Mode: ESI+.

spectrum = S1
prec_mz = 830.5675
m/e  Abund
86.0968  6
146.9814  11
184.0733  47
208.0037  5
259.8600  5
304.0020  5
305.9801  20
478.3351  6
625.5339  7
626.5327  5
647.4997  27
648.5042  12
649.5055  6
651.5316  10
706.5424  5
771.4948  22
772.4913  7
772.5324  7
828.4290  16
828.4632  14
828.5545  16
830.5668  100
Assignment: Likely the lipid PC 40:8 (C48H80NO8P, [M+H]+). Confidence 0.74. Eluted at 12.0 min.
Peak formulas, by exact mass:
  86.0968 C5H12N+
  184.0733 C5H15NO4P+
  625.5339 C45H69O+
  771.4948 C45H72O8P+ loss of C3H9N
  830.5668 precursor

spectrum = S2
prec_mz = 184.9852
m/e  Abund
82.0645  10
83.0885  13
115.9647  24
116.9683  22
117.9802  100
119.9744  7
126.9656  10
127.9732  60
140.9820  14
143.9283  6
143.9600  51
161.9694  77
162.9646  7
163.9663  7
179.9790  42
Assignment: Likely inorganic or metal-containing ion. Confidence 0.80. Eluted at 12.1 min.

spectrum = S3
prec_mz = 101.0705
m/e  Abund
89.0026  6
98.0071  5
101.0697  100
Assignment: Ion formula C4H9N2O+; adduct and structure open. This scan alone may not settle the call. Eluted at 11.8 min.

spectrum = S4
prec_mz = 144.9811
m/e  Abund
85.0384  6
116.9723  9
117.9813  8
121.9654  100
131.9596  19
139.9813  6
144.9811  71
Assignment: Likely inorganic or metal-containing ion. Confidence 0.80. Eluted at 12.1 min.

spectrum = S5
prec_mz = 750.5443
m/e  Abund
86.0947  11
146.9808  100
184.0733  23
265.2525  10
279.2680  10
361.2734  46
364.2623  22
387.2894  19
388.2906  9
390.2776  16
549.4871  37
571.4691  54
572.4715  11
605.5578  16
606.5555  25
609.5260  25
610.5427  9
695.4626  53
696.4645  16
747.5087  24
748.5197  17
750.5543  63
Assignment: Unknown. Eluted at 11.8 min.

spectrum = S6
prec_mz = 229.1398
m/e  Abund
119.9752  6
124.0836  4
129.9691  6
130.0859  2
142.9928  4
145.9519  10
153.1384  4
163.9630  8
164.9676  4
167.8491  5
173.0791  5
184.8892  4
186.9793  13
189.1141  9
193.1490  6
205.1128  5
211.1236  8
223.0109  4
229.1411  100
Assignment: No annotation. Eluted at 12.1 min.

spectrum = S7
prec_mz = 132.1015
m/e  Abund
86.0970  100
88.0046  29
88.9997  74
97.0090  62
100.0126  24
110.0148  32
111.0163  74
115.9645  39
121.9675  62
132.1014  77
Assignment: Ion formula C6H14NO2+; adduct and structure open. This scan alone may not settle the call. Much of the strong signal is not assigned to this ion. Eluted at 11.8 min.

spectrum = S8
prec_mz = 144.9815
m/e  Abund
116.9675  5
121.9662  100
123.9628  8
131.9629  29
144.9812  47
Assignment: Likely inorganic or metal-containing ion. Confidence 0.80. Eluted at 12.1 min.

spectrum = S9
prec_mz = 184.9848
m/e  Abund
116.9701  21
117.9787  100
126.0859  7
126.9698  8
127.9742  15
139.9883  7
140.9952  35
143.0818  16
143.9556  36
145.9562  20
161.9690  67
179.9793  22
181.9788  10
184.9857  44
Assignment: Likely inorganic or metal-containing ion. Confidence 0.80. Eluted at 12.1 min.

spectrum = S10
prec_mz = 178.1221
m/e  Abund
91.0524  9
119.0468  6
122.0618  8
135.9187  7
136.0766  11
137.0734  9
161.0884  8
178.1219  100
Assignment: Best ion formula, uncertain: C11H16NO+. This scan alone may not settle the call. Eluted at 11.9 min.

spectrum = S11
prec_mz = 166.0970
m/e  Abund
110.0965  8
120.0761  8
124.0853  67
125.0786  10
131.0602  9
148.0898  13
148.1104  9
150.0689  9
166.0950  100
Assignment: Precursor loses H2O + NH3 to 131.0602, C2H2O to 124.0853. Fragments with one fitting formula: 110.0965 C7H12N+. Eluted at 11.9 min.

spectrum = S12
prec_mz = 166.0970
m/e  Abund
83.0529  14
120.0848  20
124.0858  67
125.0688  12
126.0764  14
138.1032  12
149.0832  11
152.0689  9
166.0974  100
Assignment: Best ion formula, uncertain: C8H12N3O+. The call may need more than this one scan. Eluted at 11.9 min.

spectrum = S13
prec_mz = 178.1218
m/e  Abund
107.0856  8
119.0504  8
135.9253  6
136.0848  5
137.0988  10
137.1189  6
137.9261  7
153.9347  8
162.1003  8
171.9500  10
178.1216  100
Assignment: Best ion formula, uncertain: C11H16NO+. This scan alone may not settle the call. Eluted at 12.0 min.

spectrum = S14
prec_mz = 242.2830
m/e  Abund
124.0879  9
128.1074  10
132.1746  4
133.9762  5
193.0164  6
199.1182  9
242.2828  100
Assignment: Best ion formula, uncertain: C16H36N+. This scan alone may not settle the call. Eluted at 12.1 min.

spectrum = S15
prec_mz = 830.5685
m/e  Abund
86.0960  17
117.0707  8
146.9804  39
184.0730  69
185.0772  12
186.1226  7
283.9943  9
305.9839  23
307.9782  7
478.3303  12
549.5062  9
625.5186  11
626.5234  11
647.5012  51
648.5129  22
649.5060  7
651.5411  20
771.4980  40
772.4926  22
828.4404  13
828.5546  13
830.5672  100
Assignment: Likely the lipid PC 40:8 (C48H80NO8P, [M+H]+). Eluted at 12.0 min.

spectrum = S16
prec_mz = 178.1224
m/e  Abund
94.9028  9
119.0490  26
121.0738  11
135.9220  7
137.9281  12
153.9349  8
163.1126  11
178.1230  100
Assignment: Best ion formula, uncertain: C11H16NO+. Eluted at 12.0 min.

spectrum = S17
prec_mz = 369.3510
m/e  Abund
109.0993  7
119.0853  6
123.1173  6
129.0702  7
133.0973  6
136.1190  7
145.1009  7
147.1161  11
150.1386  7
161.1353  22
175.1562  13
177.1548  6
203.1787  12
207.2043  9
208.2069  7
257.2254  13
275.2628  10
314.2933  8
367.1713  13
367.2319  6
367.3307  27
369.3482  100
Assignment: Ion formula C27H45+; adduct and structure open. This scan alone may not settle the call. Eluted at 11.7 min.

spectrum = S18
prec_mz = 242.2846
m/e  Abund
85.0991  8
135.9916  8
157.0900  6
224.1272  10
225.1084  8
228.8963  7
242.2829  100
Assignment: Best ion formula, uncertain: C16H36N+. This scan alone may not settle the call. Eluted at 11.9 min.

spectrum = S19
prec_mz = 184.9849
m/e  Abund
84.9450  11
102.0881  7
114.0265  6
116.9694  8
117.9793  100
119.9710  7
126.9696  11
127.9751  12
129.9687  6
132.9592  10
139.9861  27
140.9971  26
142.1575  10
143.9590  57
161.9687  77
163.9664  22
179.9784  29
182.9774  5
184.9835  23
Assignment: Likely inorganic or metal-containing ion. Confidence 0.80. Eluted at 12.1 min.

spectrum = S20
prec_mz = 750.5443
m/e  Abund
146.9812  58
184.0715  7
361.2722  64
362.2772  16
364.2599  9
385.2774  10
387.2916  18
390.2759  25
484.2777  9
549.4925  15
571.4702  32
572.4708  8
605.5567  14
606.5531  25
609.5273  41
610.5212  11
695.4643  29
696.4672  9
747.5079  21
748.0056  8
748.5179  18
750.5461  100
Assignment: No confident match or formula. Eluted at 11.8 min.

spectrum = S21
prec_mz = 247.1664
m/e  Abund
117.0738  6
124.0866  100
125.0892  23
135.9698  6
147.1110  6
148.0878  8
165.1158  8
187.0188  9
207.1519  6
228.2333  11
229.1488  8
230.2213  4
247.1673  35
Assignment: Best ion formula, uncertain: C12H19N6+. The call may need more than this one scan. Confidence 0.76. Eluted at 11.9 min.
Peak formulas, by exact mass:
  124.0866 C6H10N3+
  247.1673 precursor

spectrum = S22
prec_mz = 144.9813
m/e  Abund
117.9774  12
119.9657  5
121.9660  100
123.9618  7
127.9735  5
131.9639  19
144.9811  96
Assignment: Likely inorganic or metal-containing ion. Confidence 0.80. Eluted at 12.0 min.

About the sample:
Source: Mus musculus
Acquired on: Bruker impact HD (Q-TOF)
Study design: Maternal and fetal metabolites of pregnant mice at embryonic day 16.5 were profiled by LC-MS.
Sample metadata: time: embryonic day 16.5
Data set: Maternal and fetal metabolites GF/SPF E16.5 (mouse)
